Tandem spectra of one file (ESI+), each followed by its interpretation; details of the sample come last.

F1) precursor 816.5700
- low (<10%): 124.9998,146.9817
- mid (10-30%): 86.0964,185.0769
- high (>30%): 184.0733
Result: Probably PC 36:3;O2, C44H82NO10P, as [M+H]+. Retention time: 5.6 min.
Peaks:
m/z 184.0733 C5H15NO4P+
m/z 124.9998 C2H6O4P+
m/z 86.0964 C5H12N+

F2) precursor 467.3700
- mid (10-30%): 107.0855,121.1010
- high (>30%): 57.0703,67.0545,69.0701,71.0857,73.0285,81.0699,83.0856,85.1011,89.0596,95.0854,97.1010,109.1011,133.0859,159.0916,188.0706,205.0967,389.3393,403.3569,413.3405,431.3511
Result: Best ion formula, uncertain: C28H51O5+. This scan alone may not settle the call. Retention time: 5.6 min.
Peaks:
m/z 431.3511 C28H47O3+ (loss of 2 H2O)
m/z 413.3405 C28H45O2+ (loss of 3 H2O)
m/z 403.3569 C27H47O2+ (loss of CH2O2 + H2O)
m/z 389.3393 C26H45O2+ (loss of C2H6O3)
m/z 121.1010 C9H13+
m/z 109.1011 C8H13+
m/z 107.0855 C8H11+
m/z 97.1010 C7H13+
m/z 95.0854 C7H11+
m/z 85.1011 C6H13+
m/z 83.0856 C6H11+
m/z 81.0699 C6H9+
m/z 73.0285 C3H5O2+
m/z 71.0857 C5H11+
m/z 69.0701 C5H9+
m/z 67.0545 C5H7+
m/z 57.0703 C4H9+

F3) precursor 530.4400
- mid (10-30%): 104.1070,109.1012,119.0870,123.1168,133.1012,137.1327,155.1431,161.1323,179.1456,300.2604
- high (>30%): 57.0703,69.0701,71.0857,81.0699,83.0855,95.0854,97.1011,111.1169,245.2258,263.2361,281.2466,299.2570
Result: Formula candidates: C30H60NO6+ (92% of fragment height). Assuming C30H60NO6+: main product ions: 299.2570 C18H35O3+, 281.2466 C18H33O2+, 263.2361 C18H31O+, 245.2258 C18H29+, 161.1323 C12H17+, 155.1431 C10H19O+, 137.1327 C10H17+, 133.1012 C10H13+, 123.1168 C9H15+, 111.1169 C8H15+, 109.1012 C8H13+, 97.1011 C7H13+, 95.0854 C7H11+, 83.0855 C6H11+, 81.0699 C6H9+, 71.0857 C5H11+, 69.0701 C5H9+, 57.0703 C4H9+. Retention time: 5.6 min.

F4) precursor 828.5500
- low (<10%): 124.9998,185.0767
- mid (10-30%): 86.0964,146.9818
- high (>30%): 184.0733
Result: Probably PC 40:9, C48H78NO8P, as [M+H]+. Retention time: 5.6 min.
Peaks:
m/z 184.0733 C5H15NO4P+
m/z 124.9998 C2H6O4P+
m/z 86.0964 C5H12N+

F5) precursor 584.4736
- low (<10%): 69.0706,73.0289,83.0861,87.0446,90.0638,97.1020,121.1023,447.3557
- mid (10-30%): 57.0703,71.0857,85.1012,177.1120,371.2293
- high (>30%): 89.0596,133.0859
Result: [M+NH4]+ of C30H62O9; a weak lead is CCCCCCCCCCCCCCOCCOCCOCCOCCOCCOCCOCCOCCO or something close to it. Class: Organooxygen compounds. Retention time: 5.6 min.
Chance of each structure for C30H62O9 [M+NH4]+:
CCCCCCCCCCCCCCOCCOCCOCCOCCOCCOCCOCCOCCO: 55%
not listed: 45%
Peaks:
m/z 371.2293 C16H35O9+
m/z 177.1120 C8H17O4+
m/z 133.0859 C6H13O3+
m/z 97.1020 C7H13+
m/z 89.0596 C4H9O2+
m/z 87.0446 C4H7O2+
m/z 85.1012 C6H13+
m/z 83.0861 C6H11+
m/z 73.0289 C3H5O2+
m/z 71.0857 C5H11+
m/z 69.0706 C5H9+
m/z 57.0703 C4H9+

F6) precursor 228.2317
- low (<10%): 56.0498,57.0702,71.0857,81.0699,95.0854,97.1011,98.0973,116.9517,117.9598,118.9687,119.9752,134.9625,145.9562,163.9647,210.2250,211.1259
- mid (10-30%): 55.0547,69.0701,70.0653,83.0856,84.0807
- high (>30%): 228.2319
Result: Ion C14H30NO+, likely [M+H]+ of C14H29NO; structure open. Retention time: 5.6 min.
Peaks:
m/z 228.2319 C14H30NO+ precursor
m/z 98.0973 C6H12N+
m/z 97.1011 C7H13+
m/z 95.0854 C7H11+
m/z 84.0807 C5H10N+
m/z 83.0856 C6H11+
m/z 81.0699 C6H9+
m/z 71.0857 C5H11+
m/z 70.0653 C4H8N+
m/z 69.0701 C5H9+
m/z 57.0702 C4H9+
m/z 56.0498 C3H6N+
m/z 55.0547 C4H7+

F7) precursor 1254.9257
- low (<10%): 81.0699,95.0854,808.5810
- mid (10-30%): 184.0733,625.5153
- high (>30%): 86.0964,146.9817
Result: By mass alone: 95.0854 C7H11+, 86.0964 C5H12N+, 81.0699 C6H9+. Retention time: 5.6 min.

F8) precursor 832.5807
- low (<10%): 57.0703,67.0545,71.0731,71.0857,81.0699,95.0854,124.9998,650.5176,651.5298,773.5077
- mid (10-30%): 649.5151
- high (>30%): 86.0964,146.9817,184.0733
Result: Best ion formula, uncertain: C46H84NNaO8P+. Class: Glycerophospholipids. Retention time: 5.6 min.
Peaks:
m/z 773.5077 C43H75NaO8P+ (loss of C3H9N)
m/z 146.9817 C2H5NaO4P+
m/z 95.0854 C7H11+
m/z 86.0964 C5H12N+
m/z 81.0699 C6H9+
m/z 71.0857 C5H11+
m/z 67.0545 C5H7+
m/z 57.0703 C4H9+

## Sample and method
Source: Homo sapiens
Acquired on: Q Exactive
Preparation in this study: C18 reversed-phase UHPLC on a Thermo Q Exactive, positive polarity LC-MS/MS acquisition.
Method: C18 RP-UHPLC, positive mode, Q Exactive
Material: blood plasma
Study: ONR HumanStudy
Repository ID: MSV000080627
